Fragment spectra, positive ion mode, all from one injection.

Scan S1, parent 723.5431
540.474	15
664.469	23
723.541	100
A weak lead: SM 34:2;O2, C39H77N2O6P, [M+Na]+. RT = 318 s.
Annotated peaks: 664.469 = C36H68NNaO6P+ loss of C3H9N | 723.541 = C39H77N2NaO6P+ (precursor)

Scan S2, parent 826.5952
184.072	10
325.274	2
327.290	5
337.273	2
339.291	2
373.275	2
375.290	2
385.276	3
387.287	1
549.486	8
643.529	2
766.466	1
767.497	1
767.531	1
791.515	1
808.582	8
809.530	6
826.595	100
Ion formula probably C46H85NO9P+. RT = 316 s.
Annotated peaks: 184.072 = C5H15NO4P+ | 325.274 = C20H37O3+ | 327.290 = C20H39O3+ | 337.273 = C21H37O3+ | 339.291 = C21H39O3+ | 373.275 = C24H37O3+ | 375.290 = C24H39O3+ | 387.287 = C25H39O3+ | 549.486 = C35H65O4+ | 643.529 = C41H71O5+ | 808.582 = C46H83NO8P+ loss of H2O | 826.595 = C46H85NO9P+ (precursor)

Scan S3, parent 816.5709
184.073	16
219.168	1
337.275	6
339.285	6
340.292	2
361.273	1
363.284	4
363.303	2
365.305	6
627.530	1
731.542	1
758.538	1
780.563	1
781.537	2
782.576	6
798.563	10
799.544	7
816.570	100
Ion formula probably C44H83NO10P+. RT = 329 s.
Annotated peaks: 184.073 = C5H15NO4P+ | 337.275 = C21H37O3+ | 361.273 = C23H37O3+ | 365.305 = C23H41O3+ | 781.537 = C44H78O9P+ loss of H2O + NH3 | 798.563 = C44H81NO9P+ loss of H2O | 799.544 = C44H80O10P+ loss of NH3 | 816.570 = C44H83NO10P+ (precursor)

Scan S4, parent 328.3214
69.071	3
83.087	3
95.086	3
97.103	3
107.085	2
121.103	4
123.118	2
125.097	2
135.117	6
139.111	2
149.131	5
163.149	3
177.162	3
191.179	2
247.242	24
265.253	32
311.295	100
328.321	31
Likely the lipid FA 18:1 ethyl ester (C20H38O2, [M+NH4]+). RT = 317 s.
Annotated peaks: 135.117 = C10H15+ | 247.242 = C18H31+ loss of C2H11NO2 | 265.253 = C18H33O+ loss of C2H9NO | 311.295 = C20H39O2+ loss of NH3 | 328.321 = C20H42NO2+ (precursor)

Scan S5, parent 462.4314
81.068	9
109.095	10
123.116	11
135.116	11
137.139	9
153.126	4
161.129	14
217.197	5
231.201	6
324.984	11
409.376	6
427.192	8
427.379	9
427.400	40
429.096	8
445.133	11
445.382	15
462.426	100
Ion formula probably C30H56NO2+. A better scan would help confirm this. RT = 315 s

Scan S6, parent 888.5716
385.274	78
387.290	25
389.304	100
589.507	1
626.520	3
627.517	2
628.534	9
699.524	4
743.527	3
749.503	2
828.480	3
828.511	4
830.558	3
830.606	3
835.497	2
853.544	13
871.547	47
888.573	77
Ion formula probably C50H83NO10P+. RT = 329 s.
Annotated peaks: 387.290 = C25H39O3+ | 389.304 = C25H41O3+ | 828.511 = C47H75NO9P+ loss of C3H8O | 871.547 = C50H80O10P+ loss of NH3 | 888.573 = C50H83NO10P+ (precursor)

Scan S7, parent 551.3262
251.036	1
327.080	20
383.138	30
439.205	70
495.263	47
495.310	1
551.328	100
Tentatively bis(2,4-ditert-butylphenyl) phenyl phosphate, CC(C)(C)c1ccc(OP(=O)(Oc2ccccc2)Oc2ccc(C(C)(C)C)cc2C(C)(C)C)c(C(C)(C)C)c1 (C34H47O4P, [M+H]+). Class: Organic phosphoric acids and derivatives. RT = 337 s.
Candidates for C34H47O4P [M+H]+, with the chance of each: bis(2,4-ditert-butylphenyl) phenyl phosphate, CC(C)(C)c1ccc(OP(=O)(Oc2ccccc2)Oc2ccc(C(C)(C)C)cc2C(C)(C)C)c(C(C)(C)C)c1 0.55 | none of these 0.45
Annotated peaks: 327.080 = C18H16O4P+ | 383.138 = C22H24O4P+ | 439.205 = C26H32O4P+ | 495.263 = C30H40O4P+ loss of C4H8 | 551.328 = C34H48O4P+ (precursor)

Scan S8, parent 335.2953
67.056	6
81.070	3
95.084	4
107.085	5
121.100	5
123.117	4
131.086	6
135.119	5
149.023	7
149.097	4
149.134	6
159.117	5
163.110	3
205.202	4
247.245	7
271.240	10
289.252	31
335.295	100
A weak lead: FA 20:3 ethyl ester, C22H38O2, [M+H]+. A better scan would help confirm this. RT = 307 s.
Annotated peaks: 81.070 = C6H9+ | 107.085 = C8H11+ | 121.100 = C9H13+ | 123.117 = C9H15+ | 131.086 = C10H11+ | 159.117 = C12H15+ | 271.240 = C20H31+ loss of C2H8O2 | 289.252 = C20H33O+ loss of C2H6O | 335.295 = C22H39O2+ (precursor)

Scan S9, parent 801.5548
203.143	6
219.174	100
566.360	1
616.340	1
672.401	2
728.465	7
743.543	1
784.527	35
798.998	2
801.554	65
Tentatively Irganox 3114, CC(C)(C)c1cc(Cn2c(=O)n(Cc3cc(C(C)(C)C)c(O)c(C(C)(C)C)c3)c(=O)n(Cc3cc(C(C)(C)C)c(O)c(C(C)(C)C)c3)c2=O)cc(C(C)(C)C)c1O (C48H69N3O6, [M+NH4]+). RT = 338 s.
Candidates for C48H69N3O6 [M+NH4]+, with the chance of each: Irganox 3114, CC(C)(C)c1cc(Cn2c(=O)n(Cc3cc(C(C)(C)C)c(O)c(C(C)(C)C)c3)c(=O)n(Cc3cc(C(C)(C)C)c(O)c(C(C)(C)C)c3)c2=O)cc(C(C)(C)C)c1O 0.66 | none of these 0.34
Annotated peaks: 203.143 = C14H19O+ | 219.174 = C15H23O+ | 728.465 = C44H62N3O6+ loss of C4H11N | 784.527 = C48H70N3O6+ loss of NH3 | 801.554 = C48H73N4O6+ (precursor)

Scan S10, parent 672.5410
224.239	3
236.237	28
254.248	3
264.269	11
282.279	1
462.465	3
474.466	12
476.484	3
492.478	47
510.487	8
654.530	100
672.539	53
Likely the lipid HexCer 32:1;O2 (C38H73NO8, [M+H]+). RT = 330 s.
Annotated peaks: 236.237 = C16H30N+ | 264.269 = C18H34N+ | 474.466 = C32H60NO+ | 492.478 = C32H62NO2+ | 510.487 = C32H64NO3+ | 654.530 = C38H72NO7+ loss of H2O | 672.539 = C38H74NO8+ (precursor)

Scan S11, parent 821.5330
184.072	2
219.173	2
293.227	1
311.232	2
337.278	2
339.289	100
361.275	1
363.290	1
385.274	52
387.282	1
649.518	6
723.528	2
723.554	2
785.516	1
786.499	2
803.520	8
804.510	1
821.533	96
Ion formula probably C46H78O10P+. RT = 315 s.
Annotated peaks: 339.289 = C21H39O3+ | 803.520 = C46H76O9P+ loss of H2O | 821.533 = C46H78O10P+ (precursor)

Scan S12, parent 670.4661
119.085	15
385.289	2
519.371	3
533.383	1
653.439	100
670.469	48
Ion C40H64NO7+, likely [M+NH4]+ of C40H60O7; structure open. RT = 325 s.
Candidates for C40H60O7 [M+NH4]+, with the chance of each: CCCCCCCCCCCCCCCCCC(=O)OCC(O)C1OC(c2ccc(C)cc2)OC2COC(c3ccc(C)cc3)OC21 0.30 | CCCCCCCCCCCCCCCCCC(=O)OCC(O)C1OC(c2ccc(C)c(C)c2)OC2COC(c3ccccc3)OC21 (in silico) 0.03 | CCCCCCCCCCCCCCCC(=O)OCC(O)C1OC(c2ccc(CC)cc2)OC2COC(c3ccc(CC)cc3)OC21 (in silico) 0.03 | none of these 0.64
Annotated peaks: 119.085 = C9H11+ | 653.439 = C40H61O7+ loss of NH3 | 670.469 = C40H64NO7+ (precursor)

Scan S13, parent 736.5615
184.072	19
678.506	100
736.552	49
Ion formula probably C44H71N7NaO+. RT = 313 s.
Annotated peaks: 678.506 = C42H65N5NaO+ loss of C2H6N2

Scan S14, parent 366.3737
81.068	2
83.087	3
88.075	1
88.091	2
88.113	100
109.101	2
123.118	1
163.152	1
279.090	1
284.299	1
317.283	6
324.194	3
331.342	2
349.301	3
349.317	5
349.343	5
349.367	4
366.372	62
Ion formula probably C24H48NO+. A better scan would help confirm this. RT = 325 s.
Annotated peaks: 88.113 = C5H14N+ | 366.372 = C24H48NO+ (precursor)

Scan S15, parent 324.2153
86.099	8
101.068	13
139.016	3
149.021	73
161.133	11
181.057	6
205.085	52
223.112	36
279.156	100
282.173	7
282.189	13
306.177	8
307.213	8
Ion formula probably C18H30NO4+. A better scan would help confirm this. RT = 305 s

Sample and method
Source: Homo sapiens
Run details: method: positive mode QTOF lipidomics; material: cultured hepatoma cells; genotype: PPP1R3B overexpression; strain: HuH-7 Lok; time: 24 h; medium: delipidated serum DMEM; treatment: oleic acid 200 uM
Data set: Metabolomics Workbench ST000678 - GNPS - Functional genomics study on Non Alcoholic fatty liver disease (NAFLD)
